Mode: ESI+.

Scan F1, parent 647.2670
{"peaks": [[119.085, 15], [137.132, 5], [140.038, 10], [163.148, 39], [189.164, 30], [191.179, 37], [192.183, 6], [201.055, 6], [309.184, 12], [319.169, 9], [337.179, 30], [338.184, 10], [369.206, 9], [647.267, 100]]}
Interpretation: Fragments with one fitting formula: 163.148 C12H19+, 119.085 C9H11+. Tentative formulas, best first: C31H44NaO13+ 0.34. Retention 6.4 min.

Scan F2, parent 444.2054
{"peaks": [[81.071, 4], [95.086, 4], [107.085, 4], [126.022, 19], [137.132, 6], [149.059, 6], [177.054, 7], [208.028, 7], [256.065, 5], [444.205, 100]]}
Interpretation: Tentative formulas, best first: C21H34NO7S+ 0.55. Under C21H34NO7S+: fragment formulas: 256.065 C11H14NO4S+, 208.028 C6H10NO5S+, 177.054 C10H9O3+, 149.059 C9H9O2+, 126.022 C2H8NO3S+, 107.085 C8H11+, 95.086 C7H11+, 81.071 C6H9+. Retention 6.5 min.

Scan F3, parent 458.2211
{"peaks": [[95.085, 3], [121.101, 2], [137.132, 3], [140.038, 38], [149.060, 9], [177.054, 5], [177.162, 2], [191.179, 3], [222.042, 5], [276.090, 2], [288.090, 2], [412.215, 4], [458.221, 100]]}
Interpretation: Tentative formulas, best first: C22H36NO7S+ 0.59. The first would be C22H35NO7S as [M+H]+. Under C22H36NO7S+: assigned ions: 412.215 C21H34NO5S+, 288.090 C12H18NO5S+, 276.090 C11H18NO5S+, 222.042 C7H12NO5S+, 191.179 C14H23+, 177.054 C10H9O3+, 149.060 C9H9O2+, 140.038 C3H10NO3S+, 121.101 C9H13+, 95.085 C7H11+. Retention 6.6 min.

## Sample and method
Species: Ircinia (sponge)
Run details: material: frozen sponge tissue; method: C18 reversed phase, positive ESI, Bruker ImpactII Qq-TOF; setting: Solomon Islands; extract: dichloromethane-methanol (1:1)
Project: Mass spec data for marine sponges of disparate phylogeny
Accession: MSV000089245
